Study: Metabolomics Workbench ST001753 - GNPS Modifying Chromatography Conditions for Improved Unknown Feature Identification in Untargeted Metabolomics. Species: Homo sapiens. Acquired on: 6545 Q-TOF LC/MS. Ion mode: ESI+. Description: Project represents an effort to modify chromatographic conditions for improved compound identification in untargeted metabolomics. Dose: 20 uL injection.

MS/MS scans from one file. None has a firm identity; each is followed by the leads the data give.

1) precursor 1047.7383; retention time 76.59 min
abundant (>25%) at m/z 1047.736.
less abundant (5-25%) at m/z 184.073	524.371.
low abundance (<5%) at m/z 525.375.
Tentative composition C52H109N2O14P2+.

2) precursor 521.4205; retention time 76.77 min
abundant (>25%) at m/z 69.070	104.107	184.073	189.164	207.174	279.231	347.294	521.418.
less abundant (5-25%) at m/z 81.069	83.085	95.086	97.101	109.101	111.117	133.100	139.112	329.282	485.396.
Small ions: 139.112 C9H15O+, 111.117 C8H15+, 109.101 C8H13+, 104.107 C5H14NO+, 97.101 C7H13+, 95.086 C7H11+, 83.085 C6H11+, 81.069 C6H9+, 69.070 C5H9+. Often a marker: 104.107 (choline); isomers are possible. No formula scored well. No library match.

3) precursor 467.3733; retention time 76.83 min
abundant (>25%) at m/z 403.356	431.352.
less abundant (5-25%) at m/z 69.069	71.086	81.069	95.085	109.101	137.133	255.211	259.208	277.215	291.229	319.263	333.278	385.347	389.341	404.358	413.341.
Likely formula C28H50O5 ([M+H]+, ion C28H51O5+).
Annotated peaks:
  m/z 431.352 C28H47O3+ loss of 2 H2O
  m/z 413.341 C28H45O2+ loss of 3 H2O
  m/z 403.356 C27H47O2+ loss of CH2O2 + H2O
  m/z 389.341 C26H45O2+ loss of C2H6O3
  m/z 385.347 C27H45O+ loss of CH6O4
  m/z 333.278 C22H37O2+
  m/z 319.263 C21H35O2+
  m/z 277.215 C18H29O2+
  m/z 255.211 C19H27+
  m/z 137.133 C10H17+
  m/z 109.101 C8H13+
  m/z 95.085 C7H11+
  m/z 81.069 C6H9+
  m/z 71.086 C5H11+
  m/z 69.069 C5H9+

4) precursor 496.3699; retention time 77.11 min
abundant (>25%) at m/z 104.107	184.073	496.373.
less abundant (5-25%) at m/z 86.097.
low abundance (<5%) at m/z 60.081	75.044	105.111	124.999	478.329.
Small ions: 104.107 C5H14NO+, 86.097 C5H12N+. Often a marker: 104.107 (choline); isomers are possible. No formula scored well. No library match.

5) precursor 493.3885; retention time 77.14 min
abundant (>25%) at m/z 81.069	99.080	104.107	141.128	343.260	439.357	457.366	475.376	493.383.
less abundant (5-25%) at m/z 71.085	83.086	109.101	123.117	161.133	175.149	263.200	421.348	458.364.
Mass differences fit H2O to 475.376, 3 H2O to 439.357. Small ions: 161.133 C12H17+, 141.128 C9H17O+, 109.101 C8H13+, 104.107 C5H14NO+, 99.080 C6H11O+, 83.086 C6H11+, 81.069 C6H9+, 71.085 C5H11+. Often a marker: 104.107 (choline); isomers are possible. No formula scored well. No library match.

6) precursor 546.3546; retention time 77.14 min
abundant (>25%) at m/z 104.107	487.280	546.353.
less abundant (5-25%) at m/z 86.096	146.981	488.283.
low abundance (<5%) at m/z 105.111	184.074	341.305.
Likely formula C26H54NO7P ([M+Na]+, ion C26H54NNaO7P+).
Annotated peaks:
  m/z 546.353 C26H54NNaO7P+ precursor
  m/z 487.280 C23H45NaO7P+ loss of C3H9N
  m/z 146.981 C2H5NaO4P+
  m/z 104.107 C5H14NO+
  m/z 86.096 C5H12N+

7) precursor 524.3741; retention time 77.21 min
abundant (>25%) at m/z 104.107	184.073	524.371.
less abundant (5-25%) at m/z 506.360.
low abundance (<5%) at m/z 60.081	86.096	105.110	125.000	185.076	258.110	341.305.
Formula candidates: C33H50NO4+ (score 0.90, explains 74%); C28H55NNaO4S+ (score 0.08, explains 82%). Assuming C33H50NO4+: fragments: 104.107 C5H14NO+, 86.096 C5H12N+. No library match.

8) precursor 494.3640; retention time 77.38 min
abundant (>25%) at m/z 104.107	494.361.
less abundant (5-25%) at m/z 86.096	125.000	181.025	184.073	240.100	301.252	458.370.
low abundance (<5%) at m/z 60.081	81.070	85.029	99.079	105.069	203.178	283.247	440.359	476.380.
Small ions: 104.107 C5H14NO+, 86.096 C5H12N+. Often a marker: 104.107 (choline); isomers are possible. No formula scored well. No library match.

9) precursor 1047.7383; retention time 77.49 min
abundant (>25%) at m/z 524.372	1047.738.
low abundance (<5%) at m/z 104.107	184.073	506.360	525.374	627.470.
Ion formula C52H109N2O14P2+; adduct and structure open.

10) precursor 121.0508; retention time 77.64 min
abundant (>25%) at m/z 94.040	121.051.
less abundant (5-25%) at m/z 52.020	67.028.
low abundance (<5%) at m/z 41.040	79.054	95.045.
[M+H]+ of C5H4N4, probably Purine, c1ncc2nc[nH]c2n1.
Annotated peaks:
  m/z 121.051 C5H5N4+ precursor
  m/z 94.040 C4H4N3+ loss of HCN
  m/z 67.028 C3H3N2+ loss of C2H2N2
Possible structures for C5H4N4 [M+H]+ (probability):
  Purine, c1ncc2nc[nH]c2n1 0.85
  something else 0.15

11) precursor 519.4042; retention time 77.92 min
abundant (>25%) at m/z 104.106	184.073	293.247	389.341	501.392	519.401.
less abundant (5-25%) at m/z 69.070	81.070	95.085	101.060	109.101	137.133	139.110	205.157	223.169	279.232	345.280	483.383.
Mass differences fit 2 H2O to 483.383. Small ions: 109.101 C8H13+, 104.106 C5H14NO+, 101.060 C5H9O2+, 95.085 C7H11+, 81.070 C6H9+, 69.070 C5H9+. Often a marker: 104.106 (choline); isomers are possible. No formula scored well. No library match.

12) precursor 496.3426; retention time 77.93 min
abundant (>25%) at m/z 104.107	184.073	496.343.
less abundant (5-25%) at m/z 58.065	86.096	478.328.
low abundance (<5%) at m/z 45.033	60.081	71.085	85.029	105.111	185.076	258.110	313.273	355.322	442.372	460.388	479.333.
Formula candidates: C31H46NO4+ (score 0.64, explains 68%). If right, neutral C31H45NO4, [M+H]+. Assuming C31H46NO4+: fragment formulas: 104.107 C5H14NO+, 86.096 C5H12N+, 58.065 C3H8N+. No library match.

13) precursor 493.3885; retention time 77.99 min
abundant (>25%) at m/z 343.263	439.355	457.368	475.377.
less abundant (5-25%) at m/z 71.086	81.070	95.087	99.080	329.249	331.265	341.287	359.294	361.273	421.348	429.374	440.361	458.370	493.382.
Likely formula C30H52O5 ([M+H]+, ion C30H53O5+). Class: Fatty Acyls.
Annotated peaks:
  m/z 493.382 C30H53O5+ precursor
  m/z 475.377 C30H51O4+ loss of H2O
  m/z 457.368 C30H49O3+ loss of 2 H2O
  m/z 439.355 C30H47O2+ loss of 3 H2O
  m/z 361.273 C23H37O3+
  m/z 359.294 C24H39O2+
  m/z 99.080 C6H11O+
  m/z 81.070 C6H9+
  m/z 71.086 C5H11+

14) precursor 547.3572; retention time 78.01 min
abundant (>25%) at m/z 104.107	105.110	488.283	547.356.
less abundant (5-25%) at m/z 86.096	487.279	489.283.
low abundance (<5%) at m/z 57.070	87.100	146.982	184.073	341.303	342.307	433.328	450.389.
Mass differences fit C3H9N to 488.283. Small ions: 104.107 C5H14NO+, 86.096 C5H12N+. Often a marker: 104.107 (choline); isomers are possible. No formula scored well. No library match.

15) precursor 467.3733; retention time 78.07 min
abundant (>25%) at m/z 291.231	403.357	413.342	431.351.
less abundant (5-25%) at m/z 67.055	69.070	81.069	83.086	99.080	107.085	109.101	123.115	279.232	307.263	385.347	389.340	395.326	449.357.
Likely formula C28H50O5 ([M+H]+, ion C28H51O5+).
Annotated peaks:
  m/z 431.351 C28H47O3+ loss of 2 H2O
  m/z 413.342 C28H45O2+ loss of 3 H2O
  m/z 403.357 C27H47O2+ loss of CH2O2 + H2O
  m/z 389.340 C26H45O2+ loss of C2H6O3
  m/z 385.347 C27H45O+ loss of CH6O4
  m/z 307.263 C20H35O2+
  m/z 291.231 C19H31O2+
  m/z 279.232 C18H31O2+
  m/z 109.101 C8H13+
  m/z 107.085 C8H11+
  m/z 99.080 C6H11O+
  m/z 83.086 C6H11+
  m/z 81.069 C6H9+
  m/z 69.070 C5H9+
  m/z 67.055 C5H7+

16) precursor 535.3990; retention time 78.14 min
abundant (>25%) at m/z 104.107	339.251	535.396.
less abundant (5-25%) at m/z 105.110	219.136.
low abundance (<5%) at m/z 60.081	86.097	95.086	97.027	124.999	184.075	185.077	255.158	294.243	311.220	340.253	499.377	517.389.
Tentative composition C32H55O6+. This spectrum alone may not be enough to confirm it.

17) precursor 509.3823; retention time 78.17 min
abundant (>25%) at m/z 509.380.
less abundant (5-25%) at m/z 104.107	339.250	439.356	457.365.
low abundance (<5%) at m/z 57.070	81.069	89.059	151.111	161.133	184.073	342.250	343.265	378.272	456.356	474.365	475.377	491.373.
Small ions: 161.133 C12H17+, 151.111 C10H15O+, 104.107 C5H14NO+, 89.059 C4H9O2+, 81.069 C6H9+, 57.070 C4H9+. Often a marker: 104.107 (choline), 89.059 (polyethylene glycol unit); isomers are possible. No formula scored well. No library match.

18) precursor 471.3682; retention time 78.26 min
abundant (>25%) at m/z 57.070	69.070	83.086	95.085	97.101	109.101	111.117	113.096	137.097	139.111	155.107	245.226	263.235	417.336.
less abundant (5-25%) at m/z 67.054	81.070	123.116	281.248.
Tentative composition C27H51O6+.
Annotated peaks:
  m/z 417.336 C27H45O3+ loss of 3 H2O
  m/z 281.248 C18H33O2+
  m/z 245.226 C18H29+
  m/z 155.107 C9H15O2+
  m/z 139.111 C9H15O+
  m/z 137.097 C9H13O+
  m/z 123.116 C9H15+
  m/z 113.096 C7H13O+
  m/z 111.117 C8H15+
  m/z 109.101 C8H13+
  m/z 97.101 C7H13+
  m/z 95.085 C7H11+
  m/z 83.086 C6H11+
  m/z 81.070 C6H9+
  m/z 69.070 C5H9+
  m/z 67.054 C5H7+
  m/z 57.070 C4H9+

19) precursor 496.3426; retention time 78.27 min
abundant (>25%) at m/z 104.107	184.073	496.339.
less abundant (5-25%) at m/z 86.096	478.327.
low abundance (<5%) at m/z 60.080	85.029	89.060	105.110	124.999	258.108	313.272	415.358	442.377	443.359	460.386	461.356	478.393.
Formula candidates: C31H46NO4+ (score 0.59, explains 54%). If right, neutral C31H45NO4, [M+H]+. Assuming C31H46NO4+: assigned ions: 104.107 C5H14NO+, 86.096 C5H12N+. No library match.

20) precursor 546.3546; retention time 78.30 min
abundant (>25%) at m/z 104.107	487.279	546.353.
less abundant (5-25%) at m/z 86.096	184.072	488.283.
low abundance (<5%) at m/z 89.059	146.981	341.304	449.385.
Likely formula C26H54NO7P ([M+Na]+, ion C26H54NNaO7P+). Class: Glycerophospholipids.
Annotated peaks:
  m/z 546.353 C26H54NNaO7P+ precursor
  m/z 487.279 C23H45NaO7P+ loss of C3H9N
  m/z 184.072 C9H12O4+•
  m/z 146.981 C2H5NaO4P+
  m/z 104.107 C5H14NO+
  m/z 86.096 C5H12N+

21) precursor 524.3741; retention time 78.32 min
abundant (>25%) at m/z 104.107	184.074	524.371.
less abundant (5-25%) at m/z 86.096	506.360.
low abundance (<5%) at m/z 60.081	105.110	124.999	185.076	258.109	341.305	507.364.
Small ions: 104.107 C5H14NO+, 86.096 C5H12N+. Often a marker: 104.107 (choline); isomers are possible. Formula candidates: C28H55NNaO4S+ (score 0.08, explains 78%). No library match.

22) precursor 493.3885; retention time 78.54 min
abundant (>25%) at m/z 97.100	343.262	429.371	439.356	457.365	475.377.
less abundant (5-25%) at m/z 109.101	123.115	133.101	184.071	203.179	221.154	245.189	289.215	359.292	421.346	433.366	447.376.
Likely formula C30H52O5 ([M+H]+, ion C30H53O5+).
Annotated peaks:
  m/z 475.377 C30H51O4+ loss of H2O
  m/z 439.356 C30H47O2+ loss of 3 H2O
  m/z 433.366 C28H49O3+ loss of C2H4O2
  m/z 429.371 C29H49O2+ loss of CH2O2 + H2O
  m/z 421.346 C30H45O+ loss of H8O4
  m/z 289.215 C19H29O2+
  m/z 245.189 C17H25O+
  m/z 221.154 C14H21O2+
  m/z 203.179 C15H23+
  m/z 133.101 C10H13+
  m/z 109.101 C8H13+
Possible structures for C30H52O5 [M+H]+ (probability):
  CC(CCC(O)C(C)(C)O)C1CCC2(C)C3=C(CC(O)C12C)C1(C)CC(O)C(O)C(C)(C)C1CC3 0.08
  foveolin A, CC(C)(O)C1CCC(C)(C2CCC3(C)C2CCC2C(C)(CCC(=O)O)C(C(C)(C)O)CCC23C)O1 0.05
  something else 0.87

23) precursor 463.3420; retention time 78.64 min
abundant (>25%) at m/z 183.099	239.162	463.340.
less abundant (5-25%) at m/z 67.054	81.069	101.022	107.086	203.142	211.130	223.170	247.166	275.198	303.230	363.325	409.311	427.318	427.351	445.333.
Tentative composition C28H47O5+. This spectrum alone may not be enough to confirm it.

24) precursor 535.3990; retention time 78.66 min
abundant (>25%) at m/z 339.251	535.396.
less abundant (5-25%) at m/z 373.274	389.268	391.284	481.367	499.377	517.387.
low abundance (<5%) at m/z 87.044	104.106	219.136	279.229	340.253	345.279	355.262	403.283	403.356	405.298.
Mass differences fit H2O to 517.387, 2 H2O to 499.377. No formula scored well. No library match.

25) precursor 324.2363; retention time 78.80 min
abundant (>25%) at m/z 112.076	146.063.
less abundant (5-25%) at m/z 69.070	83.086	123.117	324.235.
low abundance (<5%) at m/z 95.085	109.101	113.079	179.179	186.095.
Tentative composition C19H34NOS+.
Annotated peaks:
  m/z 324.235 C19H34NOS+ precursor
  m/z 146.063 C6H12NOS+
  m/z 123.117 C9H15+
  m/z 112.076 C6H10NO+
  m/z 109.101 C8H13+
  m/z 95.085 C7H11+
  m/z 83.086 C6H11+
  m/z 69.070 C5H9+
